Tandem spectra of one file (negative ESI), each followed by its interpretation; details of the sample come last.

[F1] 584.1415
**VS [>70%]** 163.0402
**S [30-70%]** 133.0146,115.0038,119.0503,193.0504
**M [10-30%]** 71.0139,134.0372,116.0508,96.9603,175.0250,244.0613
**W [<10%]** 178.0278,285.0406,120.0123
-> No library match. Formula: undetermined. Small ions: 116.0508 C8H6N-, 115.0038 C4H3O4-, 71.0139 C3H3O2-. Collision energy 27.5.

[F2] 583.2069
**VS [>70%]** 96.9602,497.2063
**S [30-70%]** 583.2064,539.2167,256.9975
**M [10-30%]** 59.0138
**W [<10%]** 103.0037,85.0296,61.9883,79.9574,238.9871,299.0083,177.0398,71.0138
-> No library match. Tentative formulas, best first: C24H39O14S- (score 0.18, explains 83%). Small ions: 103.0037 C3H3O4-, 85.0296 C4H5O2-, 59.0138 C2H3O2-. Collision energy 27.5.

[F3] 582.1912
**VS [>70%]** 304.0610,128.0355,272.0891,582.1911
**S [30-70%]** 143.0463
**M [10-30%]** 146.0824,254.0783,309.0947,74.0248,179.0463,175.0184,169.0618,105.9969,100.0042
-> C21H36N5O10S2-; most likely C21H37N5O10S2 as [M-H]-. No structure assigned. Collision energy 27.5.
Assigned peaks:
m/z 74.0248 C2H4NO2-
m/z 100.0042 C3H2NO3-
m/z 105.9969 C2H4NO2S-
m/z 128.0355 C5H6NO3-
m/z 143.0463 C5H7N2O3-
m/z 146.0824 C6H12NO3-
m/z 169.0618 C7H9N2O3-
m/z 179.0463 C8H7N2O3-
m/z 254.0783 C10H12N3O5-
m/z 272.0891 C10H14N3O6-
m/z 582.1911 precursor

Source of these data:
Organism listed for the study: Raphanus sativus
Mass spectrometer: Q Exactive
Data set: Reference metabolome of Raphanus sativus, several tissues, redundant spectra removed
